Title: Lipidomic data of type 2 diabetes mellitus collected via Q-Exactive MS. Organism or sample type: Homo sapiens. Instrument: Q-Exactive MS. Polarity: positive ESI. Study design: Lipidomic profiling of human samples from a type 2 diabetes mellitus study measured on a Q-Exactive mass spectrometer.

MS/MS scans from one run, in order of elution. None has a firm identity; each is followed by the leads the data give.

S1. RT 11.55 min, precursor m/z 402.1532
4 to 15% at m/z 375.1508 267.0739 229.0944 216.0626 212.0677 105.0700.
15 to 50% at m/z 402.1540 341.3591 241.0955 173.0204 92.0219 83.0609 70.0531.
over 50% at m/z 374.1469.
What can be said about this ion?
Small ions: 105.0700 C8H9+, 83.0609 C4H7N2+. Ranked ion formulas (unconfirmed): C15H22ClN9NaO+, score 0.35.

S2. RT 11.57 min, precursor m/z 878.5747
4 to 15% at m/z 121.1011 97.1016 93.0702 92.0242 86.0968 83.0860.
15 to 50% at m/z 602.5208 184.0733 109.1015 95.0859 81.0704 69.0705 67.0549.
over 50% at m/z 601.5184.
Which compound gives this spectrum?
Best ion formula, uncertain: C45H85NO13P+. (p = 0.77).
Peak formulas, by exact mass: m/z 67.0549 C5H7+; m/z 69.0705 C5H9+; m/z 81.0704 C6H9+; m/z 83.0860 C6H11+; m/z 93.0702 C7H9+; m/z 95.0859 C7H11+; m/z 97.1016 C7H13+; m/z 109.1015 C8H13+; m/z 121.1011 C9H13+; m/z 184.0733 C5H15NO4P+

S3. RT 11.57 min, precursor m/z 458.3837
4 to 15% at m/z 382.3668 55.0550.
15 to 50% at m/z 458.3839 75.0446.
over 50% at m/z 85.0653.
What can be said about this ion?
Best ion formula, uncertain: C26H52NO5+. (p = 0.80).
Peak formulas, by exact mass: m/z 55.0550 C4H7+; m/z 75.0446 C3H7O2+; m/z 85.0653 C5H9O+; m/z 458.3839 C26H52NO5+ precursor

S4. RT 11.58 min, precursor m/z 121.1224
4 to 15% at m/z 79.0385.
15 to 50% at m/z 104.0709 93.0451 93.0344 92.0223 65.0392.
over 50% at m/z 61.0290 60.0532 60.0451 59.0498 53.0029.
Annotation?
Unknown.

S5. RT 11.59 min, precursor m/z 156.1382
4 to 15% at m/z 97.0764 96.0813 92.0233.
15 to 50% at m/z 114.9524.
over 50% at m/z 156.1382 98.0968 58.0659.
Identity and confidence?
[M+H]+ of C9H17NO; best candidate, uncertain: Triacetonamine, CC1(C)CC(=O)CC(C)(C)N1. (p = 0.66).
Peak formulas, by exact mass: m/z 58.0659 C3H8N+ loss of C6H10O; m/z 96.0813 C6H10N+ loss of C3H8O; m/z 98.0968 C6H12N+ loss of C3H6O; m/z 156.1382 C9H18NO+ precursor
Structure candidates for C9H17NO [M+H]+, most likely first: Triacetonamine, CC1(C)CC(=O)CC(C)(C)N1, p=0.66; none of these, p=0.34

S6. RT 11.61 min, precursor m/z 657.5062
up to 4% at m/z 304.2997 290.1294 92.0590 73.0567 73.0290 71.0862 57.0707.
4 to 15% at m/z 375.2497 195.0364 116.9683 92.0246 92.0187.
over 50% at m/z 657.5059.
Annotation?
Small ions: 92.0246 C4H2N3+, 73.0290 C3H5O2+, 71.0862 C5H11+.

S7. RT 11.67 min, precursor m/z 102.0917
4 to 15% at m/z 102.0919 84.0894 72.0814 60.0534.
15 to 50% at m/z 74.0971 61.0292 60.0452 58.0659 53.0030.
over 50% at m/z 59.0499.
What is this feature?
Best ion formula, uncertain: C5H12NO+. (p = 0.90).
Peak formulas, by exact mass: m/z 58.0659 C3H8N+ loss of C2H4O; m/z 59.0499 C3H7O+ loss of C2H5N; m/z 60.0452 C2H6NO+ loss of C3H6; m/z 72.0814 C4H10N+ loss of CH2O; m/z 74.0971 C4H12N+ loss of CO; m/z 102.0919 C5H12NO+ precursor

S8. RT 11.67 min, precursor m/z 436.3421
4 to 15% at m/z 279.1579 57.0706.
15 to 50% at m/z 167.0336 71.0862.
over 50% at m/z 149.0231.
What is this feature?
Likely formula C26H42O4 ([M+NH4]+, ion C26H46NO4+). (p = 0.91).
Peak formulas, by exact mass: m/z 57.0706 C4H9+; m/z 71.0862 C5H11+; m/z 149.0231 C8H5O3+; m/z 167.0336 C8H7O4+
Structure candidates for C26H42O4 [M+NH4]+, most likely first: Dinonyl phthalate, CCCCCCCCCOC(=O)c1ccccc1C(=O)OCCCCCCCCC, p=0.11; Octyl decyl phthalate, CCCCCCCCCCOC(=O)c1ccccc1C(=O)OCCCCCCCC, p=0.05; 1-O-heptyl 2-O-undecyl benzene-1,2-dicarboxylate, CCCCCCCCCCCOC(=O)c1ccccc1C(=O)OCCCCCCC, p=0.04; bis(2-ethylheptyl) benzene-1,2-dicarboxylate, CCCCCC(CC)COC(=O)c1ccccc1C(=O)OCC(CC)CCCCC, p=0.03; none of these, p=0.77

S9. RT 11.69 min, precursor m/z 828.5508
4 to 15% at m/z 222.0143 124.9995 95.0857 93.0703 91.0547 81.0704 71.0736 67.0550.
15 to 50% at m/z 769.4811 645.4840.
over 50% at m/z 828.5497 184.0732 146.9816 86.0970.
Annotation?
Likely formula C46H80NO8P ([M+Na]+, ion C46H80NNaO8P+). Likely class: Glycerophospholipids. (p = 0.84).
Peak formulas, by exact mass: m/z 67.0550 C5H7+; m/z 81.0704 C6H9+; m/z 86.0970 C5H12N+; m/z 91.0547 C7H7+; m/z 93.0703 C7H9+; m/z 95.0857 C7H11+; m/z 146.9816 C2H5NaO4P+; m/z 222.0143 C4H10NNaO6P+; m/z 645.4840 C34H71NaO7P+ loss of C12H9NO; m/z 769.4811 C43H71NaO8P+ loss of C3H9N; m/z 828.5497 C46H80NNaO8P+ precursor

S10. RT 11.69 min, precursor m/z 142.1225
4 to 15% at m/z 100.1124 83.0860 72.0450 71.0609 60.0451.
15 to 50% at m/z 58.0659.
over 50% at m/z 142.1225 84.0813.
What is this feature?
Likely formula C8H15NO ([M+H]+, ion C8H16NO+). (p = 0.72).
Peak formulas, by exact mass: m/z 58.0659 C3H8N+ loss of C5H8O; m/z 60.0451 C2H6NO+ loss of C6H10; m/z 72.0450 C3H6NO+ loss of C5H10; m/z 83.0860 C6H11+ loss of C2H5NO; m/z 84.0813 C5H10N+ loss of C3H6O; m/z 100.1124 C6H14N+ loss of C2H2O; m/z 142.1225 C8H16NO+ precursor

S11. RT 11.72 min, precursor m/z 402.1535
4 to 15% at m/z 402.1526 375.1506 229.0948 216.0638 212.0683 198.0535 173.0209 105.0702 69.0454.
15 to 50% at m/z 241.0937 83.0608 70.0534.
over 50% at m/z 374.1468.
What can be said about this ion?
Small ions: 105.0702 C8H9+, 83.0608 C4H7N2+.

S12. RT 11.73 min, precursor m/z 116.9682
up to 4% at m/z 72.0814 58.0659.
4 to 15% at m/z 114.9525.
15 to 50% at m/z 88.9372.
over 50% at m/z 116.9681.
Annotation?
Reads as inorganic or metal-containing ion. (p = 0.80)

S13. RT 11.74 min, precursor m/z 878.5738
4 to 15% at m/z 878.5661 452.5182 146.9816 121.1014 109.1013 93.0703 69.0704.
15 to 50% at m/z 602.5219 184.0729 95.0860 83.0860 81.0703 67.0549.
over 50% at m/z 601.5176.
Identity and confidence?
Best ion formula, uncertain: C45H85NO13P+. (p = 0.77).
Peak formulas, by exact mass: m/z 67.0549 C5H7+; m/z 69.0704 C5H9+; m/z 81.0703 C6H9+; m/z 83.0860 C6H11+; m/z 93.0703 C7H9+; m/z 95.0860 C7H11+; m/z 109.1013 C8H13+; m/z 121.1014 C9H13+; m/z 184.0729 C5H15NO4P+

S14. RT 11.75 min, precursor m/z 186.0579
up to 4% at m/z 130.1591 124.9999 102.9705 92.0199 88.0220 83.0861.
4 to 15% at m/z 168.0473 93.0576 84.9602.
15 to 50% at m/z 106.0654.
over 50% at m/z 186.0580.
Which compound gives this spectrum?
Best ion formula, uncertain: C8H12NO2S+. (p = 0.62).
Peak formulas, by exact mass: m/z 83.0861 C6H11+ loss of C2HNO2S; m/z 88.0220 C3H6NS+ loss of C5H6O2; m/z 93.0576 C6H7N+•; m/z 106.0654 C7H8N+ loss of CH4O2S; m/z 168.0473 C8H10NOS+ loss of H2O; m/z 186.0580 C8H12NO2S+ precursor

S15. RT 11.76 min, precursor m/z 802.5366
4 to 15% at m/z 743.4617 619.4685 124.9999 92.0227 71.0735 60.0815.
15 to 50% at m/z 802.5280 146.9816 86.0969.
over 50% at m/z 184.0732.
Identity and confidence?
Best ion formula, uncertain: C44H78NNaO8P+. Likely class: Glycerophospholipids. (p = 0.87).
Peak formulas, by exact mass: m/z 60.0815 C3H10N+; m/z 86.0969 C5H12N+; m/z 146.9816 C2H5NaO4P+; m/z 619.4685 C32H69NaO7P+ loss of C12H9NO; m/z 743.4617 C41H69NaO8P+ loss of C3H9N

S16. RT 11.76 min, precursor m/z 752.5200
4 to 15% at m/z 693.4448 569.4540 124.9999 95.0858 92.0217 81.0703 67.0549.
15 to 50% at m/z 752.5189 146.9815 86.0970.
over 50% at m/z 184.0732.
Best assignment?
Best ion formula, uncertain: C40H76NNaO8P+. (p = 0.89).
Peak formulas, by exact mass: m/z 67.0549 C5H7+; m/z 81.0703 C6H9+; m/z 86.0970 C5H12N+; m/z 95.0858 C7H11+; m/z 146.9815 C2H5NaO4P+; m/z 752.5189 C40H76NNaO8P+ precursor

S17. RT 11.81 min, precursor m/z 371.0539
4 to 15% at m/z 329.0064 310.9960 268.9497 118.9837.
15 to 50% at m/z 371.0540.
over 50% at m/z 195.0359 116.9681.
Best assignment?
Reads as metal adduct ion. (p = 0.78)

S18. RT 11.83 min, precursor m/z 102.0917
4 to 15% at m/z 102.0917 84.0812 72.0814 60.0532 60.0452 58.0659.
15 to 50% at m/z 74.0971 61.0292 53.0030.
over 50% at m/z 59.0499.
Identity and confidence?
Best ion formula, uncertain: C5H12NO+. Possibly formed in the source. (p = 0.90).
Peak formulas, by exact mass: m/z 58.0659 C3H8N+ loss of C2H4O; m/z 59.0499 C3H7O+ loss of C2H5N; m/z 60.0452 C2H6NO+ loss of C3H6; m/z 72.0814 C4H10N+ loss of CH2O; m/z 74.0971 C4H12N+ loss of CO; m/z 84.0812 C5H10N+ loss of H2O; m/z 102.0917 C5H12NO+ precursor

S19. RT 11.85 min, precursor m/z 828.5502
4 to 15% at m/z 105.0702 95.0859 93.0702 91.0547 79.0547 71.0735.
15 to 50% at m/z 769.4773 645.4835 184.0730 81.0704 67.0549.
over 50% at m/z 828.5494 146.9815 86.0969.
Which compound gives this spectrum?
Likely formula C46H80NO8P ([M+Na]+, ion C46H80NNaO8P+). Likely class: Glycerophospholipids. (p = 0.84).
Peak formulas, by exact mass: m/z 67.0549 C5H7+; m/z 79.0547 C6H7+; m/z 81.0704 C6H9+; m/z 86.0969 C5H12N+; m/z 91.0547 C7H7+; m/z 93.0702 C7H9+; m/z 95.0859 C7H11+; m/z 105.0702 C8H9+; m/z 146.9815 C2H5NaO4P+; m/z 645.4835 C34H71NaO7P+ loss of C12H9NO; m/z 769.4773 C43H71NaO8P+ loss of C3H9N; m/z 828.5494 C46H80NNaO8P+ precursor

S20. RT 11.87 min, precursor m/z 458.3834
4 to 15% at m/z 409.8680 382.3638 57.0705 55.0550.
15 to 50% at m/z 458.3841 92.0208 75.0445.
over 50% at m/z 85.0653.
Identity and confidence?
Best ion formula, uncertain: C26H52NO5+. (p = 0.80).
Peak formulas, by exact mass: m/z 55.0550 C4H7+; m/z 57.0705 C4H9+; m/z 75.0445 C3H7O2+; m/z 85.0653 C5H9O+; m/z 458.3841 C26H52NO5+ precursor

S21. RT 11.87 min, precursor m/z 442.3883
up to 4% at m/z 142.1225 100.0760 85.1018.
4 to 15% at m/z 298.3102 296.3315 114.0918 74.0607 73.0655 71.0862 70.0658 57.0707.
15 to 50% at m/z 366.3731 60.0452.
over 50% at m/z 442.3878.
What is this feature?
Best ion formula, uncertain: C26H52NO4+. (p = 0.78).
Peak formulas, by exact mass: m/z 57.0707 C4H9+; m/z 60.0452 C2H6NO+; m/z 70.0658 C4H8N+; m/z 71.0862 C5H11+; m/z 73.0655 C4H9O+; m/z 74.0607 C3H8NO+; m/z 85.1018 C6H13+; m/z 100.0760 C5H10NO+; m/z 114.0918 C6H12NO+; m/z 142.1225 C8H16NO+; m/z 296.3315 C20H42N+ loss of C6H10O4; m/z 298.3102 C19H40NO+ loss of C7H12O3; m/z 366.3731 C24H48NO+ loss of C2H4O3; m/z 442.3878 C26H52NO4+ precursor

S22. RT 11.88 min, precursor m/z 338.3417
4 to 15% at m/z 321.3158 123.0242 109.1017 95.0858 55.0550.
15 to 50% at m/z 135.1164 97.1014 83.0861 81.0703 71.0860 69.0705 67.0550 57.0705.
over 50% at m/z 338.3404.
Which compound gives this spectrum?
Losses from the precursor: NH3 to 321.3158. Ranked ion formulas (unconfirmed): C22H44NO+, score 0.83. Top candidate: [M+H]+ of C22H43NO. If C22H44NO+: fragments: 321.3158 C22H41O+, 135.1164 C10H15+, 109.1017 C8H13+, 97.1014 C7H13+, 95.0858 C7H11+, 83.0861 C6H11+, 81.0703 C6H9+, 71.0860 C5H11+, 69.0705 C5H9+, 67.0550 C5H7+, 57.0705 C4H9+, 55.0550 C4H7+.

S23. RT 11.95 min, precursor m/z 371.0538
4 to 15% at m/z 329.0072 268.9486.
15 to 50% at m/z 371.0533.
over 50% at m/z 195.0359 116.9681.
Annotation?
Reads as metal adduct ion. (p = 0.78)

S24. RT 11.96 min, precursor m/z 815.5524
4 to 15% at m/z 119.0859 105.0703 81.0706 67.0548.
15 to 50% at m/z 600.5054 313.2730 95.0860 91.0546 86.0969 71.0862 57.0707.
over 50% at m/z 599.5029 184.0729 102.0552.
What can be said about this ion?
Small ions: 119.0859 C9H11+, 105.0703 C8H9+, 102.0552 C4H8NO2+, 95.0860 C7H11+, 91.0546 C7H7+, 86.0969 C5H12N+, 81.0706 C6H9+, 71.0862 C5H11+, 67.0548 C5H7+. Commonly read as 91.0546 (benzyl or tropylium), though other structures fit.

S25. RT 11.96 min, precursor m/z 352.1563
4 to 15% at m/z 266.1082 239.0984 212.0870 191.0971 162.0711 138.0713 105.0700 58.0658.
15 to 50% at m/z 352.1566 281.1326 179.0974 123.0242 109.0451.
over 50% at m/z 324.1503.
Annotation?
Small ions: 105.0700 C8H9+, 58.0658 C3H8N+.

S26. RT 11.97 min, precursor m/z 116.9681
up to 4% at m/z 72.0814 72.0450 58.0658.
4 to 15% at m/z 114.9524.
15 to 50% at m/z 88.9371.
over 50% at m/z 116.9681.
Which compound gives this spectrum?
Reads as inorganic or metal-containing ion. (p = 0.80)

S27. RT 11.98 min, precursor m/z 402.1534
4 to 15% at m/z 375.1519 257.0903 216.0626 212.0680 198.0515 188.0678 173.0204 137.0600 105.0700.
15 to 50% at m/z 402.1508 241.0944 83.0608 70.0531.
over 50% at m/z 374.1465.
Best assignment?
Small ions: 105.0700 C8H9+, 83.0608 C4H7N2+.

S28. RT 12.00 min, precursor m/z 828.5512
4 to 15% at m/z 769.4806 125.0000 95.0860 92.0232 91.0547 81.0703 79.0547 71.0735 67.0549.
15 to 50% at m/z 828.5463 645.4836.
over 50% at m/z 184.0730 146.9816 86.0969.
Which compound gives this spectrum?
Best ion formula, uncertain: C46H80NNaO8P+. (p = 0.85).
Peak formulas, by exact mass: m/z 67.0549 C5H7+; m/z 79.0547 C6H7+; m/z 81.0703 C6H9+; m/z 86.0969 C5H12N+; m/z 91.0547 C7H7+; m/z 95.0860 C7H11+; m/z 146.9816 C2H5NaO4P+; m/z 645.4836 C34H71NaO7P+ loss of C12H9NO; m/z 769.4806 C43H71NaO8P+ loss of C3H9N; m/z 828.5463 C46H80NNaO8P+ precursor

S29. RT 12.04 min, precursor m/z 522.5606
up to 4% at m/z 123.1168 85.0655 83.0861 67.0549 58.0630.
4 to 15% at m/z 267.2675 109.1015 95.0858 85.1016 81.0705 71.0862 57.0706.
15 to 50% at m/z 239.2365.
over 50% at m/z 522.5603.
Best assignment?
Small ions: 123.1168 C9H15+, 109.1015 C8H13+, 95.0858 C7H11+, 85.1016 C6H13+, 85.0655 C5H9O+, 83.0861 C6H11+, 81.0705 C6H9+, 71.0862 C5H11+, 67.0549 C5H7+.
